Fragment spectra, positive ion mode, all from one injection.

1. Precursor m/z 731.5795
(293.2103,0.051) (C18H29O3+);(294.2141,0.014);(321.2398,0.156) (C18H34NaO3+);(322.2419,0.016);
(411.3480,0.047) (C25H47O4+);(447.3112,0.046);(448.3106,0.030);(475.3432,0.020);
(587.4623,0.017) (C35H64NaO5+ loss of C8H16O2);(615.4940,0.044) (C37H68NaO5+ loss of C6H12O2);(643.5282,0.026);(727.9733,0.014);
(729.5590,0.086);(731.5797,1.000) (precursor)
Best ion formula, uncertain: C43H80NaO7+. Retention 12.9 min.

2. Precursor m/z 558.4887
(125.0961,0.021) (C8H13O+);(416.3867,0.025) (C28H50NO+ loss of C8H14O2);(417.4013,0.009);(512.4841,0.008);
(515.3235,0.007);(540.4788,0.199) (C36H62NO2+ loss of H2O);(541.4868,0.094) (C36H63NO2+•);(542.4854,0.018);
(558.4882,1.000) (precursor)
Composition C36H64NO3+; not identified further. This scan alone may not settle the call. Confidence 0.96. Retention 11.9 min.

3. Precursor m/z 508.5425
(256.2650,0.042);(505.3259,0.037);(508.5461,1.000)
Composition C34H70NO+; not identified further. This scan alone may not settle the call. Retention 12.0 min.

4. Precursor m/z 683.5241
(383.3189,0.103);(405.3004,0.118) (C25H41O4+);(406.3032,0.043);(427.2858,0.078);
(573.4888,0.115) (C37H65O4+ loss of C4H7NaO2);(595.4780,0.038);(617.5121,0.055);(683.5215,1.000) (precursor)
Best ion formula, uncertain: C41H72NaO6+. Retention 12.7 min.

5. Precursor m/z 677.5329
(125.0174,0.050);(155.0670,0.071) (C6H12NaO3+);(327.2533,0.073) (C19H35O4+);(383.3147,0.066) (C23H43O4+);
(421.2894,0.110) (C23H42NaO5+);(449.3180,0.059);(523.4726,0.167) (C33H63O4+ loss of C6H11NaO3);(545.4542,0.094) (C33H62NaO4+ loss of C6H12O3);
(551.4999,0.105);(552.4992,0.051);(573.4849,0.165);(574.4888,0.062);
(675.5154,0.421);(677.5330,1.000) (precursor)
Best ion formula, uncertain: C39H74NaO7+. Likely class: Glycerolipids. Confidence 0.80. Retention 12.7 min.

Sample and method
Source given for the study: food metagenome
Instrument: maXis
Preparation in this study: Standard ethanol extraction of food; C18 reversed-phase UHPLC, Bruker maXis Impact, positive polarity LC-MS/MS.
Material: food
Method: C18 RP-UHPLC, positive polarity, maXis Impact
Extract: ethanol
Dataset: GFOP - Food - Plate9 complex
Tags: Global FoodOmics, GFOP, food, complex, metabolome, microbiome
